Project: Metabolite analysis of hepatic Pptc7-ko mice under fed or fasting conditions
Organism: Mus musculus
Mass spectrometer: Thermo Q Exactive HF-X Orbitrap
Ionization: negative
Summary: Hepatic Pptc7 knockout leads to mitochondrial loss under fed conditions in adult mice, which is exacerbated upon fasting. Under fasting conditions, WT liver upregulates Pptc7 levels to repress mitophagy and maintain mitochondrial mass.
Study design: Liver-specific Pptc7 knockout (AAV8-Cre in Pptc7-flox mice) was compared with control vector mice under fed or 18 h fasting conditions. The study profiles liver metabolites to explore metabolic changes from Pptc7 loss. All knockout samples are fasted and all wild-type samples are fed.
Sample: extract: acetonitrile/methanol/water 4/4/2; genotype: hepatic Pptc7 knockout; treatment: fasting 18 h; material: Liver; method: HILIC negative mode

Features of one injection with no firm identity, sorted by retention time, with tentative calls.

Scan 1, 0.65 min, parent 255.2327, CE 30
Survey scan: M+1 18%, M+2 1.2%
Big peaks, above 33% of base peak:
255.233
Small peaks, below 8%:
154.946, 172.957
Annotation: Tentative composition C16H31O2-. May be an in-source fragment.

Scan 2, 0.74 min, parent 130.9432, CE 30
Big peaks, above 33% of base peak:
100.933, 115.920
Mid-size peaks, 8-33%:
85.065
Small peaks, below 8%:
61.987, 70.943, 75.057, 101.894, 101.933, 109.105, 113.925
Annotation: Reads as inorganic or metal-containing ion.

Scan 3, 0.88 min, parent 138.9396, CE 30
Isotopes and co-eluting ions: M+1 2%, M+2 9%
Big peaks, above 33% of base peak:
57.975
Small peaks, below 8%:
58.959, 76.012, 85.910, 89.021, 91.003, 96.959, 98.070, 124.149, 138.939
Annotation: Reads as inorganic or metal-containing ion.

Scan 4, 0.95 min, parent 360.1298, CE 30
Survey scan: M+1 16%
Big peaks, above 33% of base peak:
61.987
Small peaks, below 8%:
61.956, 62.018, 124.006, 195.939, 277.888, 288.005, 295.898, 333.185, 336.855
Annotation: Tentative formulas, best first: C15H22NO9- (score 0.78, explains 44%).

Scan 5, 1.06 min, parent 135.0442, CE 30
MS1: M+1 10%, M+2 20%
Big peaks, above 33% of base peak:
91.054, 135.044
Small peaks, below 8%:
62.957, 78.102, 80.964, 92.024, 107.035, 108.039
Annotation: Precursor loses CO2 to 91.054.

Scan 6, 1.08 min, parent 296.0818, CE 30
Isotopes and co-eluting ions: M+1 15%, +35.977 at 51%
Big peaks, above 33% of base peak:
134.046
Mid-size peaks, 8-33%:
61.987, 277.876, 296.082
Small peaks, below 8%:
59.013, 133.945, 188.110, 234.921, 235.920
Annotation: Tentatively 5'-methylthioadenosine, CSCC1OC(n2cnc3c(N)ncnc32)C(O)C1O or a related isomer (C11H15N5O3S, [M-H]-).
Structure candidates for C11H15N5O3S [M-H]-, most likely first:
- 39% 5'-methylthioadenosine, CSCC1OC(n2cnc3c(N)ncnc32)C(O)C1O
- 61% other
Annotated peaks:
- m/z 134.046 C5H4N5-
- m/z 296.082 C11H14N5O3S- precursor

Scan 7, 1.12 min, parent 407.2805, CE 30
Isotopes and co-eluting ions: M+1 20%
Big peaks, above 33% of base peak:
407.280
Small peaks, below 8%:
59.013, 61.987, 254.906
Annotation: Tentative composition C24H39O5-.

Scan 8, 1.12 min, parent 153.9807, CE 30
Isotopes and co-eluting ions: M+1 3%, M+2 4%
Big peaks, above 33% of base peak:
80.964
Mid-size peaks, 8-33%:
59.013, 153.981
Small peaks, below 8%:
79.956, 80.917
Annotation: C2H4NO5S-; most likely C2H5NO5S as [M-H]-. No structure assigned.
Structure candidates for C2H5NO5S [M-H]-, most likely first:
- 9% [(Z)-2-hydroxyethenyl] N-hydroxysulfamate, O=S(=O)(NO)OC=CO
- 7% 2-amino-2-sulfoacetic acid, NC(C(=O)O)S(=O)(=O)O
- 7% 3-(aminomethyl)dioxirane-3-sulfonic acid, NCC1(S(=O)(=O)O)OO1
- 6% (2-amino-2-oxoethyl) hydrogen sulfate, NC(=O)COS(=O)(=O)O
- 4% 2-amino-1-hydroxy-2-oxoethanesulfonic acid, NC(=O)C(O)S(=O)(=O)O
- 67% other
Annotated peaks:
- m/z 59.013 C2H3O2- (loss of HNO3S)
- m/z 80.964 HO3S- (loss of C2H3NO2)
- m/z 153.981 C2H4NO5S- precursor

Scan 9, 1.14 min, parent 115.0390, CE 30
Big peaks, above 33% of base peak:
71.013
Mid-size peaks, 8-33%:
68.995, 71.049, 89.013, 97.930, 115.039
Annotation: C5H7O3-; most likely C5H8O3 as [M-H]-. No structure assigned. The spectrum may be mixed.
Annotated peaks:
- m/z 71.013 C3H3O2- (loss of C2H4O)
- m/z 71.049 C4H7O- (loss of CO2)
- m/z 115.039 C5H7O3- precursor

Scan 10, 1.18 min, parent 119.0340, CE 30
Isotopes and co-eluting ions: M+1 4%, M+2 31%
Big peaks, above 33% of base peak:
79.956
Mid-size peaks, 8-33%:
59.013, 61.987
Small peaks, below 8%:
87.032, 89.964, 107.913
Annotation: Precursor loses C2H4O2 to 59.013.

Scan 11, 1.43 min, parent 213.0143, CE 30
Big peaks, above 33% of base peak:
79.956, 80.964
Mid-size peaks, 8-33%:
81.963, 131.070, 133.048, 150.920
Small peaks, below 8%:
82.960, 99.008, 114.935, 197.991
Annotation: Reads as inorganic or metal-containing ion. The spectrum may be mixed.

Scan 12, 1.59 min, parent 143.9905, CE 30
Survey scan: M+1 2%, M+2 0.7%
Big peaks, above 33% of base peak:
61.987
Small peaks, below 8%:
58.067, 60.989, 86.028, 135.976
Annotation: Reads as inorganic or metal-containing ion.

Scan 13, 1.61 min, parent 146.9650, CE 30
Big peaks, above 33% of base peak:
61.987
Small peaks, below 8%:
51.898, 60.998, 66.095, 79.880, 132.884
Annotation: Reads as inorganic or metal-containing ion.

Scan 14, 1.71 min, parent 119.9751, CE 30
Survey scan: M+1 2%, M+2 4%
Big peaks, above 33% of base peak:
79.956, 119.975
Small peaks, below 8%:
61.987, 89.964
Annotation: C2H2NO3S-; most likely C2H3NO3S as [M-H]-. No structure assigned.
Structure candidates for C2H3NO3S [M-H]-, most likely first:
- 11% cyanomethanesulfonic acid, N#CCS(=O)(=O)O
- 4% oxirene-2-sulfonamide, NS(=O)(=O)C1=CO1
- 85% other

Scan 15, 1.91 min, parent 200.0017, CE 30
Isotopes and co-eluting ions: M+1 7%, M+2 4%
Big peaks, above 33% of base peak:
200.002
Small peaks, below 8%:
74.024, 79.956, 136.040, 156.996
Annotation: C7H6NO4S-; most likely C7H7NO4S as [M-H]-. No structure assigned.
